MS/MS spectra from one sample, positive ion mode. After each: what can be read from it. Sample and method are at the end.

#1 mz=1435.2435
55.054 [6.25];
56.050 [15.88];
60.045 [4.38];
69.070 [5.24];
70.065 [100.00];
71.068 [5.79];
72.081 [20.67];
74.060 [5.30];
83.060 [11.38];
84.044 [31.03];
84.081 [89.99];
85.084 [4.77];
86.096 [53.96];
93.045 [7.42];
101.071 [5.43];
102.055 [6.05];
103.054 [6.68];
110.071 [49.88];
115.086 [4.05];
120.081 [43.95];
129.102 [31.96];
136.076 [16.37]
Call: Low-mass fragments fit 136.076 C8H10NO+, 129.102 C6H13N2O+, 120.081 C8H10N+, 110.071 C5H8N3+, 103.054 C8H7+, 102.055 C4H8NO2+, 101.071 C4H9N2O+, 93.045 C5H5N2+, 86.096 C5H12N+, 84.081 C5H10N+, 84.044 C4H6NO+, 83.060 C4H7N2+, 74.060 C3H8NO+, 72.081 C4H10N+, 70.065 C4H8N+, 69.070 C5H9+, 56.050 C3H6N+, 55.054 C4H7+. No formula scored well. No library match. Elutes at 5.2 min.

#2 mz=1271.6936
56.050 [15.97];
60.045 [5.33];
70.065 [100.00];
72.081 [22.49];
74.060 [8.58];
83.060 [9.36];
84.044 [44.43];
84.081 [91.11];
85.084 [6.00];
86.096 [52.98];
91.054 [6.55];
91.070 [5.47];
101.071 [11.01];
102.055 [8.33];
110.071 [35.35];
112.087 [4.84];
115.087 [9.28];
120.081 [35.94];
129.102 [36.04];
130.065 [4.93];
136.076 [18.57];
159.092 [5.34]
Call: Low-mass fragments fit 159.092 C10H11N2+, 136.076 C8H10NO+, 129.102 C6H13N2O+, 120.081 C8H10N+, 115.087 C5H11N2O+, 110.071 C5H8N3+, 102.055 C4H8NO2+, 101.071 C4H9N2O+, 91.054 C7H7+, 86.096 C5H12N+, 84.081 C5H10N+, 84.044 C4H6NO+, 83.060 C4H7N2+, 74.060 C3H8NO+, 72.081 C4H10N+, 70.065 C4H8N+, 60.045 C2H6NO+, 56.050 C3H6N+. No formula scored well. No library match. Elutes at 5.2 min.

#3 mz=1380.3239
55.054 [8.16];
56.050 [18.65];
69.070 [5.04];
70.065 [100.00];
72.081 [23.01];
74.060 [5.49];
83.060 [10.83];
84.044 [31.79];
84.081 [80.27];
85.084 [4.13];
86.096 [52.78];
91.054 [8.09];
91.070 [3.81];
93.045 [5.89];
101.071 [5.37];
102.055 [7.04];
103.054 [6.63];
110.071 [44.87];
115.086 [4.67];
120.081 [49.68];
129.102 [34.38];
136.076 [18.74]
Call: Low-mass fragments fit 136.076 C8H10NO+, 129.102 C6H13N2O+, 120.081 C8H10N+, 110.071 C5H8N3+, 103.054 C8H7+, 102.055 C4H8NO2+, 101.071 C4H9N2O+, 93.045 C5H5N2+, 91.054 C7H7+, 86.096 C5H12N+, 84.081 C5H10N+, 84.044 C4H6NO+, 83.060 C4H7N2+, 74.060 C3H8NO+, 72.081 C4H10N+, 70.065 C4H8N+, 69.070 C5H9+, 56.050 C3H6N+, 55.054 C4H7+. No formula scored well. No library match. Elutes at 5.2 min.

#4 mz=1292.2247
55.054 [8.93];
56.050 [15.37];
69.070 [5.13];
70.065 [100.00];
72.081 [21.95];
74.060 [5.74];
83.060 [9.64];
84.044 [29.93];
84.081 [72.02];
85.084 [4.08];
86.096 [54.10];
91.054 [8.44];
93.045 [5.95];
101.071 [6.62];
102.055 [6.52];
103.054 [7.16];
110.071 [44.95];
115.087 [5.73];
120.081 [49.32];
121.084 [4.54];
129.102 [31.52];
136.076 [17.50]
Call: Low-mass fragments fit 136.076 C8H10NO+, 129.102 C6H13N2O+, 120.081 C8H10N+, 115.087 C5H11N2O+, 110.071 C5H8N3+, 103.054 C8H7+, 102.055 C4H8NO2+, 101.071 C4H9N2O+, 93.045 C5H5N2+, 91.054 C7H7+, 86.096 C5H12N+, 84.081 C5H10N+, 84.044 C4H6NO+, 83.060 C4H7N2+, 74.060 C3H8NO+, 72.081 C4H10N+, 70.065 C4H8N+, 69.070 C5H9+, 56.050 C3H6N+, 55.054 C4H7+. No formula scored well. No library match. Elutes at 5.2 min.

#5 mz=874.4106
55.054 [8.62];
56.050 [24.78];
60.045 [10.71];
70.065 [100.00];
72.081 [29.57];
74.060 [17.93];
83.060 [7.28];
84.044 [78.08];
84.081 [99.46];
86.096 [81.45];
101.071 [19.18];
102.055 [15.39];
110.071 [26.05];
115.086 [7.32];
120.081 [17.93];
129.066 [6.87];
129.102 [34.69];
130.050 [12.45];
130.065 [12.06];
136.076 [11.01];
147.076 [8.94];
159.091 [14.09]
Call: Low-mass fragments fit 159.091 C10H11N2+, 147.076 C5H11N2O3+, 136.076 C8H10NO+, 130.065 C9H8N+, 130.050 C5H8NO3+, 129.102 C6H13N2O+, 129.066 C5H9N2O2+, 120.081 C8H10N+, 115.086 C5H11N2O+, 110.071 C5H8N3+, 102.055 C4H8NO2+, 101.071 C4H9N2O+, 86.096 C5H12N+, 84.081 C5H10N+, 84.044 C4H6NO+, 83.060 C4H7N2+, 74.060 C3H8NO+, 72.081 C4H10N+, 70.065 C4H8N+, 60.045 C2H6NO+, 56.050 C3H6N+, 55.054 C4H7+. No formula scored well. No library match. Elutes at 5.2 min.

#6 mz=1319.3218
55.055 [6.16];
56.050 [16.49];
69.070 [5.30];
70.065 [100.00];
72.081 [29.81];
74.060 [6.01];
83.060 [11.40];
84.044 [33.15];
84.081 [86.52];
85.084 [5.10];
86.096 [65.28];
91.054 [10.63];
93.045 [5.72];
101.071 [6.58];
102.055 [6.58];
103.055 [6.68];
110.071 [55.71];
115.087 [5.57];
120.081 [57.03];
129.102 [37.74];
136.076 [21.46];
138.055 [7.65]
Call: Low-mass fragments fit 138.055 C7H8NO2+, 136.076 C8H10NO+, 129.102 C6H13N2O+, 120.081 C8H10N+, 115.087 C5H11N2O+, 110.071 C5H8N3+, 103.055 C8H7+, 102.055 C4H8NO2+, 101.071 C4H9N2O+, 93.045 C5H5N2+, 91.054 C7H7+, 86.096 C5H12N+, 84.081 C5H10N+, 84.044 C4H6NO+, 83.060 C4H7N2+, 74.060 C3H8NO+, 72.081 C4H10N+, 70.065 C4H8N+, 69.070 C5H9+, 56.050 C3H6N+, 55.055 C4H7+. No formula scored well. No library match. Elutes at 5.2 min.

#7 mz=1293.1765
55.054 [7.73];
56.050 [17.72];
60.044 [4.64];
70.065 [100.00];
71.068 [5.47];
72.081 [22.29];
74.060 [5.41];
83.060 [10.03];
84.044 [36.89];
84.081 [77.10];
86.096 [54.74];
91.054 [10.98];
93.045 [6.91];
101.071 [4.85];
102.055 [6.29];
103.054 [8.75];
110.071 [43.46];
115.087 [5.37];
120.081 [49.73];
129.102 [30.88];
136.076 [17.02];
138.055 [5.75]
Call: Low-mass fragments fit 138.055 C7H8NO2+, 136.076 C8H10NO+, 129.102 C6H13N2O+, 120.081 C8H10N+, 115.087 C5H11N2O+, 110.071 C5H8N3+, 103.054 C8H7+, 102.055 C4H8NO2+, 93.045 C5H5N2+, 91.054 C7H7+, 86.096 C5H12N+, 84.081 C5H10N+, 84.044 C4H6NO+, 83.060 C4H7N2+, 74.060 C3H8NO+, 72.081 C4H10N+, 70.065 C4H8N+, 56.050 C3H6N+, 55.054 C4H7+. No formula scored well. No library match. Elutes at 5.2 min.

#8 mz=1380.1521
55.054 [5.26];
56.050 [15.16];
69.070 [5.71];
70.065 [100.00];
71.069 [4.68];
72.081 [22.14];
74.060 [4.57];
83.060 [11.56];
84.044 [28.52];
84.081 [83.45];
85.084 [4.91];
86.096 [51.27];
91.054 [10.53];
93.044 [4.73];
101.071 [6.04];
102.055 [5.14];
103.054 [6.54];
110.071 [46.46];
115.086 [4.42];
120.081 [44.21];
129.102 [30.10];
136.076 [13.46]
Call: Low-mass fragments fit 136.076 C8H10NO+, 129.102 C6H13N2O+, 120.081 C8H10N+, 110.071 C5H8N3+, 103.054 C8H7+, 102.055 C4H8NO2+, 101.071 C4H9N2O+, 91.054 C7H7+, 86.096 C5H12N+, 84.081 C5H10N+, 84.044 C4H6NO+, 83.060 C4H7N2+, 72.081 C4H10N+, 70.065 C4H8N+, 69.070 C5H9+, 56.050 C3H6N+, 55.054 C4H7+. No formula scored well. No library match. Elutes at 5.2 min.

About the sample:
Species: Mus musculus
Acquired on: Q Exactive
Extract: 70% methanol
Material: blood serum
Study: BAAT knockout mouse metabolome
Accession: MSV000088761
